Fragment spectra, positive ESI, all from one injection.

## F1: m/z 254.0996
87.044 <119> "C4H7O2+"
99.081 <60> "C6H11O+"
125.094 <73> "C6H14NaO+"
130.089 <94>
134.103 <60>
153.002 <65>
158.080 <74>
172.098 <840> "C8H14NO3+ (C2H3NaO2 lost)"
174.100 <60>
194.078 <220> "C8H13NNaO3+ (C2H4O2 lost)"
213.135 <67>
237.184 <66>
239.141 <61>
254.100 <999> "C10H17NNaO5+ (precursor)"
-> [M+Na]+ of C10H17NO5; best candidate, uncertain: 2-[acetyl(2-acetyloxyethyl)amino]ethyl acetate, CC(=O)OCCN(CCOC(C)=O)C(C)=O. Likely class: Carboxylic acids and derivatives. This scan alone may not settle the call. Retention time: 8.2 min.
Possible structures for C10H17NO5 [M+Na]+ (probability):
2-[acetyl(2-acetyloxyethyl)amino]ethyl acetate, CC(=O)OCCN(CCOC(C)=O)C(C)=O (0.52)
none of these (0.48)

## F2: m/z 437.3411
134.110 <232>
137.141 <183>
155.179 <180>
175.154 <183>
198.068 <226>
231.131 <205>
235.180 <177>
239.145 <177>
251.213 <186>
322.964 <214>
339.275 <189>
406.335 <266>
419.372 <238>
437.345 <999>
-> Best ion formula, uncertain: C30H45O2+. This scan alone may not settle the call. Some main peaks are unassigned, so the spectrum may be mixed. Retention time: 8.2 min.

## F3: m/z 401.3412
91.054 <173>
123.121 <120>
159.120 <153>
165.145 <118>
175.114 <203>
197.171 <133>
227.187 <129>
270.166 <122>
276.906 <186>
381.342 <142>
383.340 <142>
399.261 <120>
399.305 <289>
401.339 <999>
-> Best ion formula, uncertain: C27H45O2+. Some main peaks are unassigned, so the spectrum may be mixed. Retention time: 8.3 min.

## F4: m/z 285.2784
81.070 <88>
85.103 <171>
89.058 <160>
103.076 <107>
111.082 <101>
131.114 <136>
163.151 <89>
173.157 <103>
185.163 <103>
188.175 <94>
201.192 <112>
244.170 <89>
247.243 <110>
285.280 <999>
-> Best ion formula, uncertain: C18H37O2+. Retention time: 8.3 min.

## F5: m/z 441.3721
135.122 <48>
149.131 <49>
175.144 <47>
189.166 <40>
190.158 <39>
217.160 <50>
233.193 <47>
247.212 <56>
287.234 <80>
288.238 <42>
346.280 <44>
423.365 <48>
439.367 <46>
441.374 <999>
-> Best ion formula, uncertain: C30H49O2+. Retention time: 8.3 min.

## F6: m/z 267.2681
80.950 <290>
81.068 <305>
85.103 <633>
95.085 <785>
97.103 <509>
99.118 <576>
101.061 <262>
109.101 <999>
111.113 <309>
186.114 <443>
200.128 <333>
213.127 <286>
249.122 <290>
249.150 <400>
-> Composition C18H35O+; not identified further. Some main peaks are unassigned, so the spectrum may be mixed. Retention time: 8.3 min.

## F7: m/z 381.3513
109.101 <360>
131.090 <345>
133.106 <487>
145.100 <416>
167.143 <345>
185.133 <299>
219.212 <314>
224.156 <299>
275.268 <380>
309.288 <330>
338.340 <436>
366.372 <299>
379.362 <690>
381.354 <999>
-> Composition C28H45+; not identified further. This scan alone may not settle the call. Some main peaks are unassigned, so the spectrum may be mixed. Retention time: 8.3 min.

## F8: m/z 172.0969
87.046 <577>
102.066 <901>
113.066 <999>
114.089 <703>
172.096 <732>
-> Best ion formula, uncertain: C8H14NO3+. This scan alone may not settle the call. Retention time: 8.4 min.

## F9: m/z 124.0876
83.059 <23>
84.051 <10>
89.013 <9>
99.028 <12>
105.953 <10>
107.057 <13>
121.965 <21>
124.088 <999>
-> Best ion formula, uncertain: C6H10N3+. Retention time: 8.5 min.

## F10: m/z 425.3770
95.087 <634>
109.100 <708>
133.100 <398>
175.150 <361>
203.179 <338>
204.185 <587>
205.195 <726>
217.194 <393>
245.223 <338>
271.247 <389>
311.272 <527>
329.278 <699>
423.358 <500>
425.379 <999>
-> Best ion formula, uncertain: C30H49O+. Some main peaks are unassigned, so the spectrum may be mixed. Retention time: 8.5 min.

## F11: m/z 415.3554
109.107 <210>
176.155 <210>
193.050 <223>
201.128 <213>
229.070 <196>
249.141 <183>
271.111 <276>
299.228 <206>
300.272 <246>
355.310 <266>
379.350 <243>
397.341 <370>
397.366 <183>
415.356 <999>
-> Best ion formula, uncertain: C28H47O2+. This scan alone may not settle the call. Some main peaks are unassigned, so the spectrum may be mixed. Retention time: 8.5 min.

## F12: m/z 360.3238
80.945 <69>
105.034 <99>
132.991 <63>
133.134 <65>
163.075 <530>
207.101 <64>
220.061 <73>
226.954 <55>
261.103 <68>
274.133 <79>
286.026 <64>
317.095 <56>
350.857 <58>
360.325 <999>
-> Best ion formula, uncertain: C22H43NNaO+. Another ion of the same compound would help confirm this. Retention time: 8.6 min.

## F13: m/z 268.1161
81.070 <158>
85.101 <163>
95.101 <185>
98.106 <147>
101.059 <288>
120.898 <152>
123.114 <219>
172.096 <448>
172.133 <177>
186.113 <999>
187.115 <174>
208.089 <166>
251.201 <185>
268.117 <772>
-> Small ions: 85.101 C6H13+, 81.070 C6H9+. Candidate ion formulas, none certain: C13H18NO5+, score 0.09. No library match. Retention time: 8.6 min.

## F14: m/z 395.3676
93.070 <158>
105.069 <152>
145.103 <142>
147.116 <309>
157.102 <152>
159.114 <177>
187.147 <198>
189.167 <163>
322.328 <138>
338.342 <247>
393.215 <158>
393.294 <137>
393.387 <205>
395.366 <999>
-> Best ion formula, uncertain: C29H47+. Retention time: 8.6 min.

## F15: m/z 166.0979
82.025 <66>
104.887 <76>
107.055 <81>
109.076 <87> "C6H9N2+ (C2H3NO lost)"
123.905 <99>
124.087 <699> "C6H10N3+ (C2H2O lost)"
125.069 <149>
125.083 <133>
131.070 <108>
148.088 <76> "C8H10N3+ (H2O lost)"
149.082 <174>
149.107 <166>
166.097 <999> "C8H12N3O+ (precursor)"
-> C8H12N3O+; most likely C8H11N3O as [M+H]+. No structure assigned. This scan alone may not settle the call. Retention time: 8.7 min.
Possible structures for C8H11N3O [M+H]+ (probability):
N-(2,5-dimethylpyrimidin-4-yl)acetamide, CC(=O)Nc1nc(C)ncc1C (in silico) (0.07)
CC(=O)Nc1cnc(C)nc1C (in silico) (0.03)
CC(=O)Nc1nc(C)cnc1C (in silico) (0.03)
none of these (0.87)

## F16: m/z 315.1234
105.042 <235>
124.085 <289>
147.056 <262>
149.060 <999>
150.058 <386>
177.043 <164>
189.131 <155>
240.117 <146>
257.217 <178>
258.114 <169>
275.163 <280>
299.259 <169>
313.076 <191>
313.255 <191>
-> Best ion formula, uncertain: C18H19O5+. This scan alone may not settle the call. Some main peaks are unassigned, so the spectrum may be mixed. Retention time: 8.7 min.

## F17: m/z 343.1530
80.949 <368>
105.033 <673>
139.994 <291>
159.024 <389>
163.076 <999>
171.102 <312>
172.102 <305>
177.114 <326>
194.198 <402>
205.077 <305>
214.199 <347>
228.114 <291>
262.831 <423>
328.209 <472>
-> Composition C20H23O5+; not identified further. This scan alone may not settle the call. Some main peaks are unassigned, so the spectrum may be mixed. Retention time: 8.8 min.

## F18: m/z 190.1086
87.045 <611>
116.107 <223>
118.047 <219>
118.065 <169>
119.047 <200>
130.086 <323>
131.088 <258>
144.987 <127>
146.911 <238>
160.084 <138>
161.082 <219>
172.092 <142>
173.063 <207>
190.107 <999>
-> Composition C8H16NO4+; not identified further. This scan alone may not settle the call. Retention time: 8.8 min.

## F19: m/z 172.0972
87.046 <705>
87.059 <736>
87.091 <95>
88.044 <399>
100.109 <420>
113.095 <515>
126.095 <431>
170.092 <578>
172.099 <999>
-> Best ion formula, uncertain: C8H14NO3+. Retention time: 8.8 min.

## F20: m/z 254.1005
87.045 <282> "C4H7O2+"
101.062 <61>
136.091 <61>
172.098 <843> "C8H14NO3+ (C2H3NaO2 lost)"
172.132 <67>
173.101 <267>
174.098 <63>
181.165 <63>
186.113 <65> "C9H16NO3+ (CHNaO2 lost)"
194.080 <160>
195.125 <82>
210.223 <64>
239.130 <65>
254.102 <999> "C10H17NNaO5+ (precursor)"
-> Best ion formula, uncertain: C10H17NNaO5+. Retention time: 8.9 min.
Possible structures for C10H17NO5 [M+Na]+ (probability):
2-[acetyl(2-acetyloxyethyl)amino]ethyl acetate, CC(=O)OCCN(CCOC(C)=O)C(C)=O (0.45)
none of these (0.55)

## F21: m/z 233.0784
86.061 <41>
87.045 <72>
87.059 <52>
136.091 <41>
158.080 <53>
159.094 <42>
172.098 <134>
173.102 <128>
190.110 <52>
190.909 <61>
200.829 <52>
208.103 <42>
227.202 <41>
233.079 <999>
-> Small ions: 87.045 C4H7O2+, 86.061 C4H8NO+. No confident formula. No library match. Retention time: 9.0 min.

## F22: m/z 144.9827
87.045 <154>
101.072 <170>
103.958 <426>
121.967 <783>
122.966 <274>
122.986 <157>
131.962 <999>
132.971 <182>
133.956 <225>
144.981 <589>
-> Reads as inorganic or metal-containing ion. Retention time: 9.0 min.

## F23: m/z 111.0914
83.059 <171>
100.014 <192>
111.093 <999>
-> Composition C6H11N2+; not identified further. This scan alone may not settle the call. Retention time: 9.1 min.

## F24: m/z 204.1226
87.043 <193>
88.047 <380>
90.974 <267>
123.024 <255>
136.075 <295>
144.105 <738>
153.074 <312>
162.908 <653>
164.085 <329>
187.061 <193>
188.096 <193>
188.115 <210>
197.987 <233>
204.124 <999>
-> Best ion formula, uncertain: C9H18NO4+. This scan alone may not settle the call. Some main peaks are unassigned, so the spectrum may be mixed. Retention time: 9.1 min.

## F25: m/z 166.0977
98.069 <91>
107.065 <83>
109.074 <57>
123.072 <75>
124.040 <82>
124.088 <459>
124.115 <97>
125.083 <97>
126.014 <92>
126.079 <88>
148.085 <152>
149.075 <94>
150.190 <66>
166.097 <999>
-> Best ion formula, uncertain: C8H12N3O+. This scan alone may not settle the call. Retention time: 9.2 min.

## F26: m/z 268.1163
87.045 <148> "C4H7O2+"
96.077 <125>
101.061 <238> "C5H9O2+"
109.064 <115>
172.096 <673> "C8H14NO3+ (C3H5NaO2 lost)"
186.114 <859> "C9H16NO3+ (C2H3NaO2 lost)"
187.119 <125>
190.111 <117>
226.248 <115>
249.151 <115>
250.206 <117>
251.122 <148>
252.236 <119>
268.116 <999> "C11H19NNaO5+ (precursor)"
-> C11H19NNaO5+; most likely C11H19NO5 as [M+Na]+. No structure assigned. Likely class: Carboxylic acids and derivatives. This scan alone may not settle the call. Retention time: 9.2 min.
Possible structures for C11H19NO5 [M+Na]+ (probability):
CCC(=O)OCCN(CCOC(C)=O)C(C)=O (in silico) (0.09)
2-[formyl(2-propanoyloxyethyl)amino]ethyl propanoate, CCC(=O)OCCN(C=O)CCOC(=O)CC (0.08)
none of these (0.83)

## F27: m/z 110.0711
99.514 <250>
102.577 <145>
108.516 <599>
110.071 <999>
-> Best ion formula, uncertain: C5H8N3+. This scan alone may not settle the call. Retention time: 9.3 min.

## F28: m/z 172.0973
87.043 <344> "C4H7O2+ (C4H7NO lost)"
116.965 <227>
118.065 <292> "C8H8N+ (3 H2O lost)"
153.086 <71>
172.098 <999> "C8H14NO3+ (precursor)"
-> C8H14NO3+; most likely C8H13NO3 as [M+H]+. No structure assigned. Retention time: 9.3 min.

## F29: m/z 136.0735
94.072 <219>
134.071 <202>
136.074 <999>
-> Best ion formula, uncertain: C6H11NNaO+. Another ion of the same compound would help confirm this. Retention time: 9.3 min.

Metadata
Species: Homo sapiens
Instrument: maXis (Bruker Daltonics maXis series)
Preparation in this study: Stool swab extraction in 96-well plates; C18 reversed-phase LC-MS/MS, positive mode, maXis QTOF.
Study design: Human stool samples were profiled to compare high and low biomass swab and extraction approaches by LC-MS/MS. Runs include a dilution series of a stool sample and plate-based swab extractions.
Material: human stool
Title: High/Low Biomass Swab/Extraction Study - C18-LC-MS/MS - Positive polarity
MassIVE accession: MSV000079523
